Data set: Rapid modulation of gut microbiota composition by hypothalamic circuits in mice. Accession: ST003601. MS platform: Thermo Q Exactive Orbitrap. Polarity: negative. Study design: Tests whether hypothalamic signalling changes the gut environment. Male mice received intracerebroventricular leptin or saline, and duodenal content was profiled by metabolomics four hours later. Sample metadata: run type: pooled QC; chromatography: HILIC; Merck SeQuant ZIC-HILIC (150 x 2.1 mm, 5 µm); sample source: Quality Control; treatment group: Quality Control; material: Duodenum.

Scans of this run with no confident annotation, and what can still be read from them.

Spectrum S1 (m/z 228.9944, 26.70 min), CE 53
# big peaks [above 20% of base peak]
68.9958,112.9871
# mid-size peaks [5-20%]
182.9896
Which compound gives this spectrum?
Ion formula probably C4H3F6O4-.
Peak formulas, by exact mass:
  182.9896: C3HF6O2- (loss of CH2O2)
  68.9958: CF3- (loss of C3H3F3O4)

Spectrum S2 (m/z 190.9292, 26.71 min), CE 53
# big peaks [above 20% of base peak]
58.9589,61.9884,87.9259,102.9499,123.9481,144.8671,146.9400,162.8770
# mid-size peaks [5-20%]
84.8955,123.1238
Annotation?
Reads as inorganic or metal-containing ion.

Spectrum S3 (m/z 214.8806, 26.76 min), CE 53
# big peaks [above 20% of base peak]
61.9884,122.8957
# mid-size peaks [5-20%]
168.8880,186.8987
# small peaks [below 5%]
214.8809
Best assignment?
Reads as inorganic or metal-containing ion.

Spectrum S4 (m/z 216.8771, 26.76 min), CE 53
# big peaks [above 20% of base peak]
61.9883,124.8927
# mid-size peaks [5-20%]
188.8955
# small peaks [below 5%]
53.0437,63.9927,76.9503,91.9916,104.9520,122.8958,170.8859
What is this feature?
Reads as inorganic or metal-containing ion.

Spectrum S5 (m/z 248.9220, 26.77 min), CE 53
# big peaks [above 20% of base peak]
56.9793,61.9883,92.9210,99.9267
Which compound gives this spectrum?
Reads as inorganic or metal-containing ion.

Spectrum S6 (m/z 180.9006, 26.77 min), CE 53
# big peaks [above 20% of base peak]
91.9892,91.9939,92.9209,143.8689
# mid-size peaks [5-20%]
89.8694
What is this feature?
Reads as inorganic or metal-containing ion.

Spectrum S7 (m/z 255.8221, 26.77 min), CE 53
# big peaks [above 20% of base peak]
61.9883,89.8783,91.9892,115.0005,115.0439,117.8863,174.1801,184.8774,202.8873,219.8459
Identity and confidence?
Reads as inorganic or metal-containing ion.

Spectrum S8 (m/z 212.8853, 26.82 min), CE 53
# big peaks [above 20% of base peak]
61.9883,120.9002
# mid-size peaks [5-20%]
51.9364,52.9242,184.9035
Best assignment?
Reads as inorganic or metal-containing ion. A better scan would help confirm this.

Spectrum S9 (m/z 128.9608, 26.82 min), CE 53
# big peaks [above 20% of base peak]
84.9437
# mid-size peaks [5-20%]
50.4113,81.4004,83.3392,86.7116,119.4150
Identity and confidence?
Reads as inorganic or metal-containing ion. A better scan would help confirm this. The spectrum may be mixed.

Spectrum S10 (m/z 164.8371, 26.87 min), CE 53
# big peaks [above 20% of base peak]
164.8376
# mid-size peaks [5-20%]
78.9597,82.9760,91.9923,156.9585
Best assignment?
Reads as inorganic or metal-containing ion.

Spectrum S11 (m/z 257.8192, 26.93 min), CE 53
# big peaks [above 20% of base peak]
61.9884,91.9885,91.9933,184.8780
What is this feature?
Reads as inorganic or metal-containing ion. A better scan would help confirm this.

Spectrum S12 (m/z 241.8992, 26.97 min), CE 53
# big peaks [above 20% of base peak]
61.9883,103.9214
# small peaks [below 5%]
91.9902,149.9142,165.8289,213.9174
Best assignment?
Reads as inorganic or metal-containing ion.

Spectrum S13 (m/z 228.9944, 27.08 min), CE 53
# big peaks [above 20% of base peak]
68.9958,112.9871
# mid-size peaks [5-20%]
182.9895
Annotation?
Ion formula probably C4H3F6O4-.
Peak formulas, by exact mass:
  182.9895: C3HF6O2- (loss of CH2O2)
  68.9958: CF3- (loss of C3H3F3O4)

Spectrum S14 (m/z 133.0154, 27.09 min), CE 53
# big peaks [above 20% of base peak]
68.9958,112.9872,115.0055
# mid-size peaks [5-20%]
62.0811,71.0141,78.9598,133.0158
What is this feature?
Ion formula probably C5HN4O-. A better scan would help confirm this. Some main peaks are unassigned, so the spectrum may be mixed. The spectrum may be mixed.

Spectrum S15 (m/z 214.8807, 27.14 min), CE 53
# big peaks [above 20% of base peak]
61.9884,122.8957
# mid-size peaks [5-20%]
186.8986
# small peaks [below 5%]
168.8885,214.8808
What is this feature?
Reads as inorganic or metal-containing ion.

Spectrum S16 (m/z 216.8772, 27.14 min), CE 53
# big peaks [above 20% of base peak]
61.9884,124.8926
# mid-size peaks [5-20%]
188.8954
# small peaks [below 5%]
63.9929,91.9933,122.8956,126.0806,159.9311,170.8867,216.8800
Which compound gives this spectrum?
Reads as inorganic or metal-containing ion.

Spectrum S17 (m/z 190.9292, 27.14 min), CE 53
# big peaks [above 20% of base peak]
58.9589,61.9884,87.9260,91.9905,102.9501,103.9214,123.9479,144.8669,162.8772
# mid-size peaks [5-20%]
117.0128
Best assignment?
Reads as inorganic or metal-containing ion.

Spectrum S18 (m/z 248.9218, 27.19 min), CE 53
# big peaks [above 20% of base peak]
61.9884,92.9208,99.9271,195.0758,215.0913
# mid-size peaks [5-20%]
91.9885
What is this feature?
Reads as inorganic or metal-containing ion. A better scan would help confirm this.

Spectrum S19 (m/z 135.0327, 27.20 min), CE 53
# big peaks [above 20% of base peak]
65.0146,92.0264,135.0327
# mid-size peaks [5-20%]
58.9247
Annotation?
Ion formula probably C3H8N2O2P-. The spectrum may be mixed.

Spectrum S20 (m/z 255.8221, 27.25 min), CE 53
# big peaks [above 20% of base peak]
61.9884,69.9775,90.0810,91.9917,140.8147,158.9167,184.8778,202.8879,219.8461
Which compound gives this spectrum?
Reads as inorganic or metal-containing ion.

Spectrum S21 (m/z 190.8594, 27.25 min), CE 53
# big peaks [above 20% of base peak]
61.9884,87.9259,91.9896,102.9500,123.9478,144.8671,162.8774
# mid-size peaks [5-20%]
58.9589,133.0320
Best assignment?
Reads as inorganic or metal-containing ion. The spectrum may be mixed.

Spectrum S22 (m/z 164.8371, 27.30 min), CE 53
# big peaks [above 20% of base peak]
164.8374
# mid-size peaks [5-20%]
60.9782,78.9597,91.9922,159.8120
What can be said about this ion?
Reads as inorganic or metal-containing ion.

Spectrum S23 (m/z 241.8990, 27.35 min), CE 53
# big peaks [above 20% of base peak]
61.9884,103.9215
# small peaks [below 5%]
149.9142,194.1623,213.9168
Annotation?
Reads as inorganic or metal-containing ion.

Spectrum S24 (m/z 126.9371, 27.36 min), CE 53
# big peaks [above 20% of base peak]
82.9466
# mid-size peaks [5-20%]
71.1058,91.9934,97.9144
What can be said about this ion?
Reads as inorganic or metal-containing ion.

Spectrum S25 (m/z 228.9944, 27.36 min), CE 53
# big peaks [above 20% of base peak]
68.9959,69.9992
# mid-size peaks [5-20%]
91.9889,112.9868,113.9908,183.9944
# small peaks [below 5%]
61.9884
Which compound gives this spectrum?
Composition C4H3F6O4-; not identified further. Likely class: Organooxygen compounds. A better scan would help confirm this.
Peak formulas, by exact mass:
  68.9959: CF3- (loss of C3H3F3O4)

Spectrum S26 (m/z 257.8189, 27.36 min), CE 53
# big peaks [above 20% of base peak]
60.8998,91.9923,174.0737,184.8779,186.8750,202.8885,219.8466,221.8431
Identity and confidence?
Reads as inorganic or metal-containing ion.

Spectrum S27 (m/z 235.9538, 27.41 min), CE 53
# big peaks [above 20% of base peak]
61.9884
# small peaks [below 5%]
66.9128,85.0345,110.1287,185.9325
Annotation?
Candidate ion formulas, none certain: C5H3ClN3O4S- (score 0.08, explains 61%).

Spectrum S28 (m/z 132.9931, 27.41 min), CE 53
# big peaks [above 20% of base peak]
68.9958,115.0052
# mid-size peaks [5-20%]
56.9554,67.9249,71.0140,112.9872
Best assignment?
Low-mass fragments fit 71.0140 C3H3O2-. The spectrum may be mixed.

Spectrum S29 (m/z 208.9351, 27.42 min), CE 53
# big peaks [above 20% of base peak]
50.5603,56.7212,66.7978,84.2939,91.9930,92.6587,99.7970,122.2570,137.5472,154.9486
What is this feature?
Reads as inorganic or metal-containing ion. A better scan would help confirm this.

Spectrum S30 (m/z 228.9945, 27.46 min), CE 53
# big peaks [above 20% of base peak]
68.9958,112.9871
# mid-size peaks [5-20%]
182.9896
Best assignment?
Ion formula probably C4H3F6O4-.
Peak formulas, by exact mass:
  182.9896: C3HF6O2- (loss of CH2O2)
  68.9958: CF3- (loss of C3H3F3O4)
